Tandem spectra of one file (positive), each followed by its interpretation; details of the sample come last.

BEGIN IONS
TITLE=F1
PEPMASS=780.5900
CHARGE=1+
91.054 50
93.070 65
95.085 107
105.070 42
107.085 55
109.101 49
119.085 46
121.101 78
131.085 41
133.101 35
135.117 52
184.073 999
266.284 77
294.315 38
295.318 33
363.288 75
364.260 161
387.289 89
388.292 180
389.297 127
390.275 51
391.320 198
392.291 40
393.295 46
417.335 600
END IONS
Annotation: Tentative composition C45H83NO7P+. A better scan would help confirm this. Eluted at 3069 s.
Peaks:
91.054 = C7H7+
93.070 = C7H9+
95.085 = C7H11+
105.070 = C8H9+
107.085 = C8H11+
109.101 = C8H13+
119.085 = C9H11+
121.101 = C9H13+
131.085 = C10H11+
135.117 = C10H15+
184.073 = C5H15NO4P+
266.284 = C18H36N+
363.288 = C23H39O3+
364.260 = C18H39NO4P+
387.289 = C25H39O3+
390.275 = C20H41NO4P+
391.320 = C25H43O3+
392.291 = C20H43NO4P+
417.335 = C27H45O3+

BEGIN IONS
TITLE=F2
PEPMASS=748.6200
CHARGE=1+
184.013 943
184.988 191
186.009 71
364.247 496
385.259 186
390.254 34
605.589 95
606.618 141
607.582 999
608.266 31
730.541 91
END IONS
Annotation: Tentative composition C42H87NO7P+. A better scan would help confirm this. Eluted at 3096 s.
Peaks:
364.247 = C21H34NO4+
606.618 = C40H80NO2+ loss of C2H7O5P

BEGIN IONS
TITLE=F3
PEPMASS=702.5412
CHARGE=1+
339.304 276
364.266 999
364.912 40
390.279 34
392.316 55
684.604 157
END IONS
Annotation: Tentative composition C39H77NO7P+. A better scan would help confirm this. Eluted at 3070 s.

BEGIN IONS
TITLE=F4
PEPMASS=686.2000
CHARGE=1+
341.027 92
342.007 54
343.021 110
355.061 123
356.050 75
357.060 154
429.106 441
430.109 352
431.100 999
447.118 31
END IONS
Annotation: Reads as siloxane background ion. A better scan would help confirm this. Eluted at 3093 s.

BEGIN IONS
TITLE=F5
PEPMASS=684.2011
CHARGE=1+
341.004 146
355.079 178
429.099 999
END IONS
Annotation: Reads as siloxane background ion. A better scan would help confirm this. Eluted at 3092 s.

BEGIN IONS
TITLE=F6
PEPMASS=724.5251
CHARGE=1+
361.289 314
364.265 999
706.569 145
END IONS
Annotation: Tentative composition C41H75NO7P+. A better scan would help confirm this. Eluted at 3055 s.

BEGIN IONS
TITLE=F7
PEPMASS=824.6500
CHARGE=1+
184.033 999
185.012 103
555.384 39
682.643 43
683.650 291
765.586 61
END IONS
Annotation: Tentative composition C48H91NO7P+. A better scan would help confirm this. Much of the strong signal is not assigned to this ion. Eluted at 3089 s.

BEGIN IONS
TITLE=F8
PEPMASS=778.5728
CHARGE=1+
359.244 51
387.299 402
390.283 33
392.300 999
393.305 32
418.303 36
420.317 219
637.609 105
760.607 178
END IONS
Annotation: Tentative composition C45H81NO7P+. Eluted at 3084 s.

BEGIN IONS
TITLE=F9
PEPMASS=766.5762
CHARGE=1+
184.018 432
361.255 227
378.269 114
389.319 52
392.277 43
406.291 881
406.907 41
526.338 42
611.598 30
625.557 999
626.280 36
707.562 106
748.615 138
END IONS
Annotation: Tentative composition C44H81NO7P+. A better scan would help confirm this. Eluted at 3076 s.

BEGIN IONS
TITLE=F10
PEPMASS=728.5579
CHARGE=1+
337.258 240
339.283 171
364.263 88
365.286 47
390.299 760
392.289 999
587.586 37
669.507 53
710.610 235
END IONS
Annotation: Tentative composition C41H79NO7P+. A better scan would help confirm this. Eluted at 3080 s.

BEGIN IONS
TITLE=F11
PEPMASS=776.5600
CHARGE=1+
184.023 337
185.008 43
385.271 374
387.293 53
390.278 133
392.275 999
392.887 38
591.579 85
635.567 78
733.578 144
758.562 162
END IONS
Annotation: Tentative composition C45H79NO7P+. A better scan would help confirm this. Eluted at 3091 s.

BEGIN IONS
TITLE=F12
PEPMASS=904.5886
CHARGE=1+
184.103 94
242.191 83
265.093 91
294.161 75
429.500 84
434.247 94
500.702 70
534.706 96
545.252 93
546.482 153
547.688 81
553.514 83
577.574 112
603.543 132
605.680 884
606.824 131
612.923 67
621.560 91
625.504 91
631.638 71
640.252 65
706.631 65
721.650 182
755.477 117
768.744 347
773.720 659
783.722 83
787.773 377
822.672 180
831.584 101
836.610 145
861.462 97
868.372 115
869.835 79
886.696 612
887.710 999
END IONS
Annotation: Tentative composition C47H87NO13P+. Much of the strong signal is not assigned to this ion. Eluted at 3081 s.

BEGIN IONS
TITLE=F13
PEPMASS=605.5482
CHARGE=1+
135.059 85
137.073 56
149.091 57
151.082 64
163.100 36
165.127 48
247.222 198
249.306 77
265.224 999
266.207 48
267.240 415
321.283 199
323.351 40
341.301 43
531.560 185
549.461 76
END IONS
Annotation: The ion is C39H73O4+. A better scan would help confirm this. Much of the strong signal is not assigned to this ion. Eluted at 3086 s.

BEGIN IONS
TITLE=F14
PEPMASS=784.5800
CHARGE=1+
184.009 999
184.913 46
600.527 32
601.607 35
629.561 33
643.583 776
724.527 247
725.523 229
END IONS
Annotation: Tentative composition C44H83NO8P+. A better scan would help confirm this. Eluted at 3063 s.

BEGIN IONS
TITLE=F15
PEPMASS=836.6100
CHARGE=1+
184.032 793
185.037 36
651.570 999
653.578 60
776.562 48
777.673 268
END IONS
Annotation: A weak lead: PC 38:2, C46H88NO8P, [M+Na]+. This ion alone may not settle the call. Eluted at 3058 s.

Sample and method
Source: Homo sapiens
Instrument: LTQ Orbitrap Velos
Study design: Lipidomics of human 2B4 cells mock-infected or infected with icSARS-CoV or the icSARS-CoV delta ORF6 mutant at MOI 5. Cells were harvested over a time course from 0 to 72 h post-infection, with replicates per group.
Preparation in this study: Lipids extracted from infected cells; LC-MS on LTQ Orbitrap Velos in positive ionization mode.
Time: 48 h post-infection
Dose: MOI 5
Strain: 2B4
Method: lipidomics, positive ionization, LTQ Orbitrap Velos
Treatment: mock infection
Material: cells
Project: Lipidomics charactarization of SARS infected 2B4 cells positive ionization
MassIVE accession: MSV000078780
